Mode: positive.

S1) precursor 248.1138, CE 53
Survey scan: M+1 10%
# large (above 10% of base peak)
92.0013 [C4N2O+•], 202.0726 [C9H8N5O+ (loss of C2H6O)], 214.0723 [C10H8N5O+ (loss of CH6O)], 215.0804 [C10H9N5O+•], 217.0964 [C10H11N5O+•], 230.1040 [C11H12N5O+ (loss of H2O)], 248.1143 [C11H14N5O2+ (precursor)]
# small (below 10%)
81.0448 [C4H5N2+ (loss of C7H9N3O2)], 84.0809 [C5H10N+ (loss of C6H4N4O2)], 94.0401 [C4H4N3+ (loss of C7H10N2O2)], 95.0605 [C5H7N2+ (loss of C6H7N3O2)], 96.0682, 112.0508 [C4H6N3O+ (loss of C7H8N2O)], 134.0882, 148.0507 [C7H6N3O+ (loss of C4H8N2O)], 196.1635, 216.0882 [C10H10N5O+ (loss of CH4O)], 218.1044 [C10H12N5O+ (loss of CH2O)]
Result: Tentative composition C11H14N5O2+. Eluted at 139 s.
Candidates for C11H13N5O2 [M+H]+, with the chance of each: CC(CO)c1cn2c3nc[nH]c3c(=O)n(C)c2n1 (in silico) (0.15) | none of these (0.85)

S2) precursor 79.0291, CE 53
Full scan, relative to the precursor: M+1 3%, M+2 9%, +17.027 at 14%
# large (above 10% of base peak)
52.0186 [C3H2N+ (loss of HCN)], 79.0290 [C4H3N2+ (precursor)]
# small (below 10%)
69.0664
Result: Tentative composition C4H3N2+. Eluted at 136 s.

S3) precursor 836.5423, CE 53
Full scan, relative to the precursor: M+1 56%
# large (above 10% of base peak)
65.0387 [C5H5+], 67.0544 [C5H7+], 69.0699 [C5H9+], 79.0543 [C6H7+], 81.0699 [C6H9+], 91.0543 [C7H7+], 93.0701 [C7H9+], 95.0492 [C6H7O+], 95.0855 [C7H11+], 105.0700 [C8H9+], 107.0855 [C8H11+], 337.2737 [C21H37O3+], 385.2740 [C25H37O3+]
# small (below 10%)
77.0384, 83.0489, 83.0858, 92.0000, 92.0050, 103.0538 [C8H7+], 105.0447, 109.1015 [C8H13+], 115.0543, 117.0699 [C9H9+], 119.0855 [C9H11+], 121.1018, 123.1164, 129.0702 [C10H9+], 131.0857 [C10H11+], 133.1012, 819.5093
Result: Tentative composition C46H79NO10P+. Eluted at 139 s.

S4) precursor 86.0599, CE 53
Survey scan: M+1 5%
# large (above 10% of base peak)
58.0655 [C3H8N+ (loss of CO)], 86.0601 [C4H8NO+ (precursor)]
# small (below 10%)
54.6929, 57.6288
Result: The ion is C4H8NO+. This scan alone may not settle the call. Eluted at 136 s.
Candidates for C4H7NO [M+H]+, with the chance of each: Methacrylamide, C=C(C)C(N)=O (0.31) | 1,3-dimethylaziridin-2-one, CC1C(=O)N1C (0.13) | 3-ethylaziridin-2-one, CCC1NC1=O (0.08) | 3-aminobut-3-en-2-one, C=C(N)C(C)=O (0.06) | none of these (0.42)

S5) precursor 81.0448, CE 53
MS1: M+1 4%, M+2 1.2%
# large (above 10% of base peak)
53.9978, 54.0342 [C3H4N+ (loss of HCN)], 81.0448 [C4H5N2+ (precursor)]
Result: C4H5N2+; most likely C4H4N2 as [M+H]+. No structure assigned. Eluted at 139 s.
Candidates for C4H4N2 [M+H]+, with the chance of each: Pyrimidine, c1cncnc1 (0.29) | Pyridazine, c1ccnnc1 (0.07) | Pyrazine, c1cnccn1 (0.07) | none of these (0.57)

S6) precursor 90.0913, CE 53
# large (above 10% of base peak)
72.0809 [C4H10N+ (loss of H2O)], 90.0915 [C4H12NO+ (precursor)]
# small (below 10%)
57.0577, 70.0652
Result: [M+H]+ of C4H11NO, probably Dimethylethanolamine, CN(C)CCO. Class: Organonitrogen compounds. The spectrum may be mixed. Eluted at 136 s.
Candidates for C4H11NO [M+H]+, with the chance of each: Dimethylethanolamine, CN(C)CCO (0.77) | none of these (0.23)

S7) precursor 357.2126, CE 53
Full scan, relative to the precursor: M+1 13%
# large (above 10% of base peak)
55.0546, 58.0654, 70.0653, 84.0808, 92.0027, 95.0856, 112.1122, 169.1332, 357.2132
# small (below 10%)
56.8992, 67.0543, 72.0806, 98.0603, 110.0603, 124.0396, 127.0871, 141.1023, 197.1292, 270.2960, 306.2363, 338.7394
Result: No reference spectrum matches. Tentative formulas, best first: C16H29N4O5+, score 0.28. Fragments with one fitting formula: 169.1332 C9H17N2O+, 141.1023 C7H13N2O+, 127.0871 C6H11N2O+, 124.0396 C6H6NO2+, 112.1122 C7H14N+, 110.0603 C6H8NO+, 98.0603 C5H8NO+, 95.0856 C7H11+, 84.0808 C5H10N+, 72.0806 C4H10N+, 70.0653 C4H8N+, 67.0543 C5H7+, 58.0654 C3H8N+, 55.0546 C4H7+. Commonly read as 84.0808 (lysine or pipecolate immonium), 70.0653 (proline immonium), though other structures fit. Eluted at 139 s.

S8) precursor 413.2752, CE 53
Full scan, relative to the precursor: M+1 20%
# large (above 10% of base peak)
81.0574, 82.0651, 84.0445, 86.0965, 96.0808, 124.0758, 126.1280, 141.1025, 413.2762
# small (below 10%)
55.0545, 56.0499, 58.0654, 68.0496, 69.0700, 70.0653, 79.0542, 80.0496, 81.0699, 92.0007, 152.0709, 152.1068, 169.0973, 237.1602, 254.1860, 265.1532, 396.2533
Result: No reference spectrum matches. Tentative formulas, best first: C20H37N4O5+, score 0.47. Fragments with one fitting formula: 169.0973 C8H13N2O2+, 152.0709 C8H10NO2+, 141.1025 C7H13N2O+, 126.1280 C8H16N+, 124.0758 C7H10NO+, 96.0808 C6H10N+, 86.0965 C5H12N+, 84.0445 C4H6NO+, 82.0651 C5H8N+, 81.0699 C6H9+, 79.0542 C6H7+, 70.0653 C4H8N+, 58.0654 C3H8N+, 56.0499 C3H6N+, 55.0545 C4H7+. Commonly read as 86.0965 (leucine or isoleucine immonium), 84.0445 (glutamate or glutamine fragment), though other structures fit. Eluted at 139 s.

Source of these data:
Organism or sample type: Mus musculus
Mass spectrometer: Thermo Q Exactive Orbitrap
Run details: time: 4 h after injection; material: duodenum intestinal content; treatment: vehicle (saline); chromatography: HILIC; Merck SeQuant ZIC-HILIC (150 x 2.1 mm, 5 µm); sample source: Intestinal content; treatment group: Vehicle
Data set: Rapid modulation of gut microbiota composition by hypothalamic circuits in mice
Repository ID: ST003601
